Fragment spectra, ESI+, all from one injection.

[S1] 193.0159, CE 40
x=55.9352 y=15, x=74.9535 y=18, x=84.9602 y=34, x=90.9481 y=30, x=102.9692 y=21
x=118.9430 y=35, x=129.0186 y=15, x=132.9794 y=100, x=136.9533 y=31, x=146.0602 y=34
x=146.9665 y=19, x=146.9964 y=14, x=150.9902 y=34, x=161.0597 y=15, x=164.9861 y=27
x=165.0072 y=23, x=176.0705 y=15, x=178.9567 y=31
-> Likely inorganic or metal-containing ion. The spectrum may be mixed. Eluted at 112 s.

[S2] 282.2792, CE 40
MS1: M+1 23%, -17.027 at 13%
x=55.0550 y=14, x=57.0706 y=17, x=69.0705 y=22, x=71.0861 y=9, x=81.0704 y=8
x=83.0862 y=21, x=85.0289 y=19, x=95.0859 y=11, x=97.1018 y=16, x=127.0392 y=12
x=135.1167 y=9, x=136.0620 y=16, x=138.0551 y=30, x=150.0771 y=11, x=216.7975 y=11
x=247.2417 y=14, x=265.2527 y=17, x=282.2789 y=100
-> Precursor loses NH3 to 265.2527, H2O + NH3 to 247.2417. Fragments with one fitting formula: 97.1018 C7H13+, 95.0859 C7H11+, 83.0862 C6H11+, 81.0704 C6H9+, 71.0861 C5H11+, 69.0705 C5H9+, 57.0706 C4H9+, 55.0550 C4H7+. No formula scored well. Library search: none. Eluted at 112 s.

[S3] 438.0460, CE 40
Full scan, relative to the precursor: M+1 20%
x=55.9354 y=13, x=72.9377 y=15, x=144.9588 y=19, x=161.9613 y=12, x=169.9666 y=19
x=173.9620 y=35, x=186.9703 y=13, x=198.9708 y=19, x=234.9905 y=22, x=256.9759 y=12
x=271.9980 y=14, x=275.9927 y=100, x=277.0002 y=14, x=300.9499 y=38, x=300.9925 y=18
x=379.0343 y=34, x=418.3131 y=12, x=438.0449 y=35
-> Likely inorganic or metal-containing ion. Eluted at 113 s.

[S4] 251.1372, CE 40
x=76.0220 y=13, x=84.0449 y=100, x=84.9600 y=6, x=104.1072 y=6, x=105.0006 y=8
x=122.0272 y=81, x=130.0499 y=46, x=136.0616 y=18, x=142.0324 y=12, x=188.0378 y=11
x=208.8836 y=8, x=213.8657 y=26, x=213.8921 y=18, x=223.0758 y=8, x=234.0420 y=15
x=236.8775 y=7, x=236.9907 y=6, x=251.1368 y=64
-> Ion formula probably C11H20N2NaO3+. This ion alone may not settle the call. The spectrum may be mixed. Eluted at 113 s.

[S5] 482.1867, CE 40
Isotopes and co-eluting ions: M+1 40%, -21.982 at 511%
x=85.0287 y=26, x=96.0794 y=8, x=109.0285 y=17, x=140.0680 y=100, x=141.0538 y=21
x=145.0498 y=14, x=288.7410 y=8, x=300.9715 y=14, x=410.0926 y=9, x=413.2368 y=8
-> Fragments with one fitting formula: 85.0287 C4H5O2+. Formula candidates: C27H29N3NaO2S+, score 0.11. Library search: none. Eluted at 113 s.

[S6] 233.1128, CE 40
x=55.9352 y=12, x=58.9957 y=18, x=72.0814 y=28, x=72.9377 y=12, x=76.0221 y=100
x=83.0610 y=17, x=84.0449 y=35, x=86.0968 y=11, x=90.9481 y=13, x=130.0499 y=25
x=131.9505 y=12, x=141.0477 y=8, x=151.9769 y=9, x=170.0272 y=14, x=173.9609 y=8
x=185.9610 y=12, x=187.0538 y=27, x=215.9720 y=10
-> Ion formula probably C9H17N2O5+. This spectrum alone may not be enough to confirm it. Some main peaks are unassigned, so the spectrum may be mixed. The spectrum may be mixed. Eluted at 113 s.

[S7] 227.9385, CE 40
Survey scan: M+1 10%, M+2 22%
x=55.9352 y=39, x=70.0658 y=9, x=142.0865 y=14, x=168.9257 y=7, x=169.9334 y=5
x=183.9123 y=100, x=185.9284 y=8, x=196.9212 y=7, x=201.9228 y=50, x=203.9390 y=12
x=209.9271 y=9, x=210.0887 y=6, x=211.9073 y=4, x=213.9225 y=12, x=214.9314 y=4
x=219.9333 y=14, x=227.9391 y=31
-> Likely inorganic or metal-containing ion. Eluted at 113 s.

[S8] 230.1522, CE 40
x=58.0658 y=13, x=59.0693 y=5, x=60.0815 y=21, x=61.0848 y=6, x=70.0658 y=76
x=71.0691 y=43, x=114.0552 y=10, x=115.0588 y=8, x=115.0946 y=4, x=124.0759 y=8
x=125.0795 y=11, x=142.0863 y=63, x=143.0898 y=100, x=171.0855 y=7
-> Fragments with one fitting formula: 124.0759 C7H10NO+, 114.0552 C5H8NO2+, 70.0658 C4H8N+, 60.0815 C3H10N+, 58.0658 C3H8N+. No formula scored well. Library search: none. The spectrum may be mixed. Eluted at 113 s.

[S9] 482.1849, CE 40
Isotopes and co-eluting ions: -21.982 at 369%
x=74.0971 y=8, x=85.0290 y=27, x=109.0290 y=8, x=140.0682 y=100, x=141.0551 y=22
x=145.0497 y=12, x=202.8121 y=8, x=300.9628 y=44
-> Fragments with one fitting formula: 141.0551 C7H9O3+, 109.0290 C6H5O2+, 85.0290 C4H5O2+, 74.0971 C4H12N+. No formula scored well. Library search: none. Eluted at 113 s.

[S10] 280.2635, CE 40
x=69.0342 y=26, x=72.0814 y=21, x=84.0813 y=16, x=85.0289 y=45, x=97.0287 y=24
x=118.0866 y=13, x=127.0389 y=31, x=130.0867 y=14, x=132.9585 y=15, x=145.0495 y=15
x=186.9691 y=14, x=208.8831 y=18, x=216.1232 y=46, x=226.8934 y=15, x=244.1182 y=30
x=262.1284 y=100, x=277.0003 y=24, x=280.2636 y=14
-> Fragments with one fitting formula: 84.0813 C5H10N+, 72.0814 C4H10N+, 69.0342 C4H5O+. No formula scored well. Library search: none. The spectrum may be mixed. Eluted at 113 s.

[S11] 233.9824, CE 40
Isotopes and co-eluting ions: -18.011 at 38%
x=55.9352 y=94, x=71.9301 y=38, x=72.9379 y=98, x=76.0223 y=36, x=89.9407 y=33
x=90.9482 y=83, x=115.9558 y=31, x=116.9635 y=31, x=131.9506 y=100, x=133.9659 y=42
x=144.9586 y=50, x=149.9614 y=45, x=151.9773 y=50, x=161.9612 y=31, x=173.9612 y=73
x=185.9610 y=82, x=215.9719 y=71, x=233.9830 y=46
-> Likely inorganic or metal-containing ion. Eluted at 114 s.

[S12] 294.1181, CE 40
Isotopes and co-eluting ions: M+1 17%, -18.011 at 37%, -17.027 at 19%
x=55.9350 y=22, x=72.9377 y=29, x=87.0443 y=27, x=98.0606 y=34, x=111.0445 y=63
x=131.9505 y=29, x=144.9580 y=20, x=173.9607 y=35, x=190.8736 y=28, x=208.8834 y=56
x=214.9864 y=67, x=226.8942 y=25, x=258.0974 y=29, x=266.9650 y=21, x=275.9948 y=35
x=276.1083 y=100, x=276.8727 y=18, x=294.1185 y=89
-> Ion formula probably C11H20NO8+. A better scan would help confirm this. Some main peaks are unassigned, so the spectrum may be mixed. Eluted at 114 s.

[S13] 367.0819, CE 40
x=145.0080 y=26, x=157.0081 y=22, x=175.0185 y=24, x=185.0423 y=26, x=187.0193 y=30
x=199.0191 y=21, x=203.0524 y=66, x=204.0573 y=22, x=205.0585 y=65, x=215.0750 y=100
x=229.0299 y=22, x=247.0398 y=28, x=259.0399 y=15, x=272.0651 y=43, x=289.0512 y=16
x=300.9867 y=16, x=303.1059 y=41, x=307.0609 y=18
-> No formula scored well. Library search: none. The spectrum may be mixed. Eluted at 114 s.

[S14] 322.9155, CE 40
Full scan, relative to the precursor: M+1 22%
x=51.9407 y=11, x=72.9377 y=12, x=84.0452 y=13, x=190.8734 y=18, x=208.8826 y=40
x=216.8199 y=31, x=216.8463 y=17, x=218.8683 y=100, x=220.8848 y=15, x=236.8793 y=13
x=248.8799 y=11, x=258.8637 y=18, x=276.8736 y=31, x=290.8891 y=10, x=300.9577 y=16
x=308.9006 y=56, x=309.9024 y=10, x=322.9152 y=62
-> Likely inorganic or metal-containing ion. Eluted at 114 s.

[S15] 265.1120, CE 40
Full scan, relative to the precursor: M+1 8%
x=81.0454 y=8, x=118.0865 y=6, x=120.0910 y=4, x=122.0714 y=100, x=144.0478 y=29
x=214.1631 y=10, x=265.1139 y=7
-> Ion formula probably C12H17N4OS+. This spectrum alone may not be enough to confirm it. Eluted at 115 s.
Peak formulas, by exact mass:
  81.0454: C4H5N2+
  122.0714: C6H8N3+
  144.0478: C6H10NOS+
  265.1139: precursor

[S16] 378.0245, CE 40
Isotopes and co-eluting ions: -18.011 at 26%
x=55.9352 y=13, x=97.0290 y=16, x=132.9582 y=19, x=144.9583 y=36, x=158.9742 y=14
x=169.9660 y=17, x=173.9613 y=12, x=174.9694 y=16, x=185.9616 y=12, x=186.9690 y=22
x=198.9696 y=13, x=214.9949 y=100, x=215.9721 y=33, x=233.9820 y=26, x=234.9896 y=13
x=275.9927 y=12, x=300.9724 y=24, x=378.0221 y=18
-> Likely inorganic or metal-containing ion. Eluted at 115 s.

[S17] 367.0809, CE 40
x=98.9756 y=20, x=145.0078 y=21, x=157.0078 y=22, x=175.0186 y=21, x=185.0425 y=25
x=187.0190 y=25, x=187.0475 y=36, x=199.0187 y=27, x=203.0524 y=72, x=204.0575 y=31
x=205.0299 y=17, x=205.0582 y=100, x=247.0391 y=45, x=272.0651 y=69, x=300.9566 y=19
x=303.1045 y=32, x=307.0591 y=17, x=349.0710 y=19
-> No formula scored well. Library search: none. The spectrum may be mixed. Eluted at 115 s.

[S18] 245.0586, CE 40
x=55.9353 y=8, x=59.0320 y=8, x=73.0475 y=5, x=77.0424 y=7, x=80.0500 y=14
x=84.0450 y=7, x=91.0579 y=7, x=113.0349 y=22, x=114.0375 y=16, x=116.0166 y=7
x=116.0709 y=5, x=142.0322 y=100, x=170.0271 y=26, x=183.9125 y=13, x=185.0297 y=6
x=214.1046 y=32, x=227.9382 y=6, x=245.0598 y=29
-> Ion C9H13N2O4S+, likely [M+H]+ of C9H12N2O4S; structure open. Likely class: Carboxylic acids and derivatives. The spectrum may be mixed. Eluted at 115 s.
Chance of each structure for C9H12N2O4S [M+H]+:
  0.13 O=C(O)CNC(=O)C1CSC2CCC(=O)N21 (in silico)
  0.87 none of these
Peak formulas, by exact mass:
  77.0424: C3H9S+
  80.0500: C5H6N+
  84.0450: C4H6NO+
  113.0349: C4H5N2O2+
  114.0375: C5H8NS+
  116.0166: C4H6NOS+
  116.0709: C5H10NO2+
  142.0322: C6H8NOS+
  170.0271: C7H8NO2S+
  245.0598: precursor

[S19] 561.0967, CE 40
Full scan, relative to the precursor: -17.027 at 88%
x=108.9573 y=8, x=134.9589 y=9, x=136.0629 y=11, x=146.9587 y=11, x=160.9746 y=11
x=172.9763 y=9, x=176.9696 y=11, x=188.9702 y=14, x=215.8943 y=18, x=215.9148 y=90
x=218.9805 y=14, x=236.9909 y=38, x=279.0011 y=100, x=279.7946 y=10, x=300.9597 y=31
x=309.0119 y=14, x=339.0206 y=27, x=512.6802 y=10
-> Likely inorganic or metal-containing ion. Eluted at 115 s.

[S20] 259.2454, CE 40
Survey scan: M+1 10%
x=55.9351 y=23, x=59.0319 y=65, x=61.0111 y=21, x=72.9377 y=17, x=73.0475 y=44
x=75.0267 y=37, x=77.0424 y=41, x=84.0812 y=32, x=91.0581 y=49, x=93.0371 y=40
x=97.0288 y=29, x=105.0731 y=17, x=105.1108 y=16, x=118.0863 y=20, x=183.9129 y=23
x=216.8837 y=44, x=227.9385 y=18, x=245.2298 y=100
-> No formula scored well. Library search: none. Eluted at 116 s.

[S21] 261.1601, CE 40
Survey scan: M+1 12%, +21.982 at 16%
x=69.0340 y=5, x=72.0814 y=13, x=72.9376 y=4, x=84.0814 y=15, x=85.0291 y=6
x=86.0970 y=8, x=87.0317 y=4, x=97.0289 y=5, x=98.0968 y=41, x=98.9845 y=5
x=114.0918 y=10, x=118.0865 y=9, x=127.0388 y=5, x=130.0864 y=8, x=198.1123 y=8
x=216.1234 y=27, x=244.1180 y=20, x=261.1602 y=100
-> Fragments with one fitting formula: 114.0918 C6H12NO+, 98.0968 C6H12N+, 97.0289 C5H5O2+, 86.0970 C5H12N+, 85.0291 C4H5O2+, 84.0814 C5H10N+, 72.0814 C4H10N+, 69.0340 C4H5O+. No formula scored well. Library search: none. Eluted at 116 s.

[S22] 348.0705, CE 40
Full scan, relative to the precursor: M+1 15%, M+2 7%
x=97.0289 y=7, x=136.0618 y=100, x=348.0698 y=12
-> [M+H]+ of C10H14N5O7P, probably adenosine 5'-monophosphate, Nc1ncnc2c1ncn2C1OC(COP(=O)(O)O)C(O)C1O. Likely class: Purine nucleotides. Eluted at 116 s.
Chance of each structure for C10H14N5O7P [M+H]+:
  0.79 adenosine 5'-monophosphate, Nc1ncnc2c1ncn2C1OC(COP(=O)(O)O)C(O)C1O
  0.05 2'-Adenylic acid, Nc1ncnc2c1ncn2C1OC(CO)C(O)C1OP(=O)(O)O
  0.04 3'-AMP, Nc1ncnc2c1ncn2C1OC(CO)C(OP(=O)(O)O)C1O
  0.03 7-(5-O-phosphono-ribofuranosyl)-7H-purin-2-amine, N=c1nc2ncn(C3OC(COP(=O)(O)O)C(O)C3O)c2c[nH]1
  0.09 none of these
Peak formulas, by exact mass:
  97.0289: C5H5O2+
  348.0698: precursor

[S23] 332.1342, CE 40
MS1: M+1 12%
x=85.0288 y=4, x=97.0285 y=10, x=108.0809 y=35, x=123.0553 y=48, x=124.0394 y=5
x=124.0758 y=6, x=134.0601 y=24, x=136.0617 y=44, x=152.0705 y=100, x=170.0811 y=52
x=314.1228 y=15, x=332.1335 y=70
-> Ion formula probably C14H22NO8+. Eluted at 116 s.
Peak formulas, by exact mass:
  85.0288: C4H5O2+
  97.0285: C5H5O2+
  108.0809: C7H10N+
  124.0394: C6H6NO2+
  124.0758: C7H10NO+
  134.0601: C8H8NO+
  136.0617: C4H10NO4+
  152.0705: C8H10NO2+
  170.0811: C8H12NO3+
  314.1228: C14H20NO7+
  332.1335: precursor

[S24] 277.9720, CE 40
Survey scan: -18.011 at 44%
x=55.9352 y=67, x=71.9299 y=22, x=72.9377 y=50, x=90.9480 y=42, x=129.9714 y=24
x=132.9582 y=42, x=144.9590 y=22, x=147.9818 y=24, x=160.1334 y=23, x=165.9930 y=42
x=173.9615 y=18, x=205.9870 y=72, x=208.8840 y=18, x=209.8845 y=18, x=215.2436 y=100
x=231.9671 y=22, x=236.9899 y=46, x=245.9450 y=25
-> Likely inorganic or metal-containing ion. Eluted at 116 s.

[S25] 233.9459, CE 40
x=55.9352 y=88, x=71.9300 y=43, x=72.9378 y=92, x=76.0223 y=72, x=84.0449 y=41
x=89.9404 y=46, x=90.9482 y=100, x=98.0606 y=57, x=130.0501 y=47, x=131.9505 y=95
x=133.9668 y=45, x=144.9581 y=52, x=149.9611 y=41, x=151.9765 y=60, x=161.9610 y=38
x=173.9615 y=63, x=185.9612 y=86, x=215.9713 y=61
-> Likely inorganic or metal-containing ion. The spectrum may be mixed. Eluted at 116 s.

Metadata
Source: Triticum aestivum
MS platform: Thermo Q Exactive HF-X Orbitrap
Method: positive polarity, C18
Extract: 80% methanol
Strain: Zhoumai 22
Material: grain
Run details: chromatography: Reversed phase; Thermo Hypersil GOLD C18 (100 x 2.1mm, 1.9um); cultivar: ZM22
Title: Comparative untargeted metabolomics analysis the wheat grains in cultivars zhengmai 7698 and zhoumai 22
